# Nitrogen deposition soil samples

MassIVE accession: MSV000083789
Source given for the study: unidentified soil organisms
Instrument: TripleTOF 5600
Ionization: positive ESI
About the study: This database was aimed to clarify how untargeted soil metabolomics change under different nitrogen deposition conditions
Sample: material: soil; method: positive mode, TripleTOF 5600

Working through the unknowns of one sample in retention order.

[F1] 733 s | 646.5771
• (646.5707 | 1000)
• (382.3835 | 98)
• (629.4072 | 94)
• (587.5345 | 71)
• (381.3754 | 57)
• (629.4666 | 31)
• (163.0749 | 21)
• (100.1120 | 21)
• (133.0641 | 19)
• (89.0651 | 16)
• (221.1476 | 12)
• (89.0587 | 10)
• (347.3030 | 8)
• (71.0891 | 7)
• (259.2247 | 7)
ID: Likely the lipid Cer 39:1;O3 (C39H77NO4, [M+Na]+). This ion alone may not settle the call.
Annotated peaks: 100.1120 = C6H14N+ | 133.0641 = C9H9O+ | 163.0749 = C10H11O2+ | 381.3754 = C25H49O2+ | 587.5345 = C37H72NaO3+ | 646.5707 = precursor

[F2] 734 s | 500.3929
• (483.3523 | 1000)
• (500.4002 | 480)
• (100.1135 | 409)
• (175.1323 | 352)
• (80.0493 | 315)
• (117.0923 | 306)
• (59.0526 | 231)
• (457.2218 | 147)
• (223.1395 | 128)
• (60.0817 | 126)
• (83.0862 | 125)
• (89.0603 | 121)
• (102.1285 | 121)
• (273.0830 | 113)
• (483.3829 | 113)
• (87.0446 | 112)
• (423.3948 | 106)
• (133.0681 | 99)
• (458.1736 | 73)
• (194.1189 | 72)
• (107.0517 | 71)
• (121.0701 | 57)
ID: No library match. Formula: undetermined. Fragments with one fitting formula: 102.1285 C6H16N+, 89.0603 C4H9O2+, 87.0446 C4H7O2+, 83.0862 C6H11+, 80.0493 C5H6N+, 60.0817 C3H10N+.

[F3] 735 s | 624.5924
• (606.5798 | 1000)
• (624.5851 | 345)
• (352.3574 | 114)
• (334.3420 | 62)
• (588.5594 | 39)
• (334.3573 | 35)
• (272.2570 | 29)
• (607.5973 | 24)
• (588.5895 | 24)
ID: A weak lead: Cer 39:1;O3, C39H77NO4, [M+H]+.
Annotated peaks: 352.3574 = C23H46NO+ | 606.5798 = C39H76NO3+
